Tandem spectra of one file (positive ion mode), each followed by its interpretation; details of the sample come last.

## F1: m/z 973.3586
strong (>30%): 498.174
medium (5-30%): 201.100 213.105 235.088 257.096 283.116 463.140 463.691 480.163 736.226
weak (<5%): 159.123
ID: Ion C50H50N10NaO10+, likely [2M+Na]+ of C25H25N5O5; structure open. Class: Diazanaphthalenes. Another ion of the same compound would help confirm this. RT = 2.5 min.
Peak formulas, by exact mass: 159.123: C6H15N4O+

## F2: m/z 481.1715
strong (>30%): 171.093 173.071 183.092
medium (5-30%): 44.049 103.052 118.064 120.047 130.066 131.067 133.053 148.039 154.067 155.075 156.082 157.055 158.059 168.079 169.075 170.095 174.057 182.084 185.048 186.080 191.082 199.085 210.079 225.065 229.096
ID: Probably not a sample metabolite as such: calcium adduct ion, CaC14H36N3O10Cl+. RT = 2.5 min

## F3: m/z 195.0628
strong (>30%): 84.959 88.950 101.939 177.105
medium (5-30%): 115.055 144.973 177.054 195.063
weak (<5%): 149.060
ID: Ion formula C8H12NaO4+; adduct and structure open. Another ion of the same compound would help confirm this. Much of the strong signal is not assigned to this ion. RT = 1.0 min

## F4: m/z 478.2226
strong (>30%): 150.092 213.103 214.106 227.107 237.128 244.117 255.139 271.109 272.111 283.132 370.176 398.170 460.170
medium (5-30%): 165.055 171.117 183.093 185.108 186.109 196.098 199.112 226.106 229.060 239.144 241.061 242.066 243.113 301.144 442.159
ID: Ion C28H32NO6+, likely [M+H]+ of C28H31NO6; structure open. This scan alone may not settle the call. RT = 2.5 min.
Peak formulas, by exact mass: 150.092: C9H12NO+; 165.055: C9H9O3+; 171.117: C13H15+; 196.098: C10H14NO3+; 199.112: C14H15O+; 214.106: C10H16NO4+; 226.106: C11H16NO4+; 227.107: C15H15O2+; 237.128: C17H17O+; 239.144: C17H19O+; 242.066: C10H12NO6+; 243.113: C19H15+; 244.117: C11H18NO5+; 255.139: C17H19O2+; 271.109: C20H15O+; 272.111: C12H18NO6+; 283.132: C18H19O3+; 301.144: C18H21O4+

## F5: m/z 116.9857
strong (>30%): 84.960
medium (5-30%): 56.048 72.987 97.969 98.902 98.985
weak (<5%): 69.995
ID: Reads as inorganic or metal-containing ion. This scan alone may not settle the call. RT = 1.2 min

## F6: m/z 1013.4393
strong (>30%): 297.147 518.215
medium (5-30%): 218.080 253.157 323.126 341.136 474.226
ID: Tentative composition C56H66N2NaO14+. RT = 2.6 min

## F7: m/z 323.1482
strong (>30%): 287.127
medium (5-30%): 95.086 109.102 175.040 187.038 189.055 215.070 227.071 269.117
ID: Tentative composition C17H23O6+. This scan alone may not settle the call. RT = 2.0 min.
Peak formulas, by exact mass: 95.086: C7H11+; 109.102: C8H13+; 175.040: C10H7O3+; 189.055: C11H9O3+; 227.071: C14H11O3+ loss of C3H12O3; 269.117: C17H17O3+ loss of 3 H2O; 287.127: C17H19O4+ loss of 2 H2O

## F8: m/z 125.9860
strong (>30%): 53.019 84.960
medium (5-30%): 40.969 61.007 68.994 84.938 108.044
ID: Reads as inorganic or metal-containing ion. This scan alone may not settle the call. RT = 2.0 min

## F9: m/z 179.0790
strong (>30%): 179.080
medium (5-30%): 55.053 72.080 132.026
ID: Ion C7H12N2NaO2+, likely [M+Na]+ of C7H12N2O2; structure open. Another ion of the same compound would help confirm this. RT = 0.4 min.
Peak formulas, by exact mass: 55.053: C4H7+; 72.080: C4H10N+; 179.080: C7H12N2NaO2+ (precursor)

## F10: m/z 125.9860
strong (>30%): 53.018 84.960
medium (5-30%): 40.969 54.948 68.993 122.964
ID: Reads as inorganic or metal-containing ion. This scan alone may not settle the call. RT = 1.5 min

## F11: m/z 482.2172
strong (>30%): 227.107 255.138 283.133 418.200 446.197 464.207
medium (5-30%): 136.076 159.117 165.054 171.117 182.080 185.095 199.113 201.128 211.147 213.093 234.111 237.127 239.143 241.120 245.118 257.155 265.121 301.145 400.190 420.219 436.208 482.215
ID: Ion C27H32NO7+, likely [M+H]+ of C27H31NO7; structure open. This scan alone may not settle the call. RT = 2.5 min.
Peak formulas, by exact mass: 136.076: C8H10NO+; 159.117: C12H15+; 165.054: C9H9O3+; 171.117: C13H15+; 182.080: C9H12NO3+; 185.095: C13H13O+; 199.113: C14H15O+; 201.128: C14H17O+; 211.147: C16H19+; 227.107: C15H15O2+; 234.111: C13H16NO3+; 237.127: C17H17O+; 239.143: C17H19O+; 241.120: C16H17O2+; 245.118: C15H17O3+; 255.138: C17H19O2+; 257.155: C17H21O2+; 265.121: C18H17O2+; 283.133: C18H19O3+; 400.190: C26H26NO3+ loss of CH6O4; 418.200: C26H28NO4+ loss of CH2O2 + H2O; 420.219: C26H30NO4+ loss of CH2O3; 436.208: C26H30NO5+ loss of CH2O2; 446.197: C27H28NO5+ loss of 2 H2O; 464.207: C27H30NO6+ loss of H2O; 482.215: C27H32NO7+ (precursor)

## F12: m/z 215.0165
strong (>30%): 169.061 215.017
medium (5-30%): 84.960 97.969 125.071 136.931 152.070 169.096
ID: Tentative composition C6H8NaO7+. This scan alone may not settle the call. Much of the strong signal is not assigned to this ion. RT = 0.6 min

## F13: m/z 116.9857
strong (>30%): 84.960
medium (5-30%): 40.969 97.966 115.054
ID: Reads as inorganic or metal-containing ion. This scan alone may not settle the call. RT = 1.8 min

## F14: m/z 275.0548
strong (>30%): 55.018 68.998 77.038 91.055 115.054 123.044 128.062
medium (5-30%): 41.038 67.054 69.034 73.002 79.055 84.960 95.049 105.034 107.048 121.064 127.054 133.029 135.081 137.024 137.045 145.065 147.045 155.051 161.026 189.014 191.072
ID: Tentative composition C14H11O6+. RT = 1.4 min.
Peak formulas, by exact mass: 41.038: C3H5+; 55.018: C3H3O+; 68.998: C3HO2+; 69.034: C4H5O+; 77.038: C6H5+; 79.055: C6H7+; 91.055: C7H7+; 95.049: C6H7O+; 105.034: C7H5O+; 107.048: C7H7O+; 115.054: C9H7+; 123.044: C7H7O2+; 127.054: C10H7+; 133.029: C8H5O2+; 137.024: C7H5O3+; 145.065: C10H9O+; 147.045: C9H7O2+

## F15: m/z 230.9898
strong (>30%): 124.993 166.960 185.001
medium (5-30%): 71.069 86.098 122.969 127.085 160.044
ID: Candidate ion formulas, none certain: C7H7N2O3S2+ 0.21. RT = 0.5 min

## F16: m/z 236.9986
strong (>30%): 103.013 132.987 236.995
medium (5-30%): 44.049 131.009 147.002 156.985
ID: Reads as inorganic or metal-containing ion. This scan alone may not settle the call. RT = 0.4 min

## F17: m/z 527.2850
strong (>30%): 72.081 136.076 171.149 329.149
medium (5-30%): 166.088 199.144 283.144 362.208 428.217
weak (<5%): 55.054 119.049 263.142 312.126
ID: Ion C28H39N4O6+, likely [M+H]+ of C28H38N4O6; structure open. This scan alone may not settle the call. RT = 2.1 min.
Peak formulas, by exact mass: 55.054: C4H7+; 72.081: C4H10N+; 119.049: C8H7O+; 136.076: C8H10NO+; 171.149: C9H19N2O+; 199.144: C10H19N2O2+; 263.142: C19H19O+; 312.126: C18H18NO4+; 329.149: C18H21N2O4+; 428.217: C23H30N3O5+ loss of C5H9NO
Possible structures for C28H38N4O6 [M+H]+ (probability): CC(C)C(N)C(=O)NC(Cc1ccc(O)cc1)C(=O)NC(Cc1ccccc1)C(=O)NC(C(=O)O)C(C)C (in silico) (0.16); none of these (0.84)

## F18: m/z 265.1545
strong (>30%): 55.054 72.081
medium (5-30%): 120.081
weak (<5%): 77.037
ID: [M+H]+ of C14H20N2O3; probably Valylphenylalanine, CC(C)C(N)C(=O)NC(Cc1ccccc1)C(=O)O or a near isomer. Class: Carboxylic acids and derivatives. This scan alone may not settle the call. RT = 1.2 min.
Peak formulas, by exact mass: 55.054: C4H7+; 72.081: C4H10N+; 77.037: C6H5+; 120.081: C8H10N+
Possible structures for C14H20N2O3 [M+H]+ (probability): Valylphenylalanine, CC(C)C(N)C(=O)NC(Cc1ccccc1)C(=O)O (0.71); none of these (0.29)

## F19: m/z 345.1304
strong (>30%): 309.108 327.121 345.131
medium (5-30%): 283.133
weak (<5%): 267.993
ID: Tentative composition C17H22NaO6+. Another ion of the same compound would help confirm this. RT = 1.9 min.
Peak formulas, by exact mass: 283.133: C16H20NaO3+ loss of CH2O3; 327.121: C17H20NaO5+ loss of H2O; 345.131: C17H22NaO6+ (precursor)

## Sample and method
Organism: Penicillium atrosanguineum
Instrument: 6545 Q-TOF LC/MS
Medium: CY30
Time: 11 days
Genotype: wild type
Strain: 34669
Extract: diluted in acetonitrile
Data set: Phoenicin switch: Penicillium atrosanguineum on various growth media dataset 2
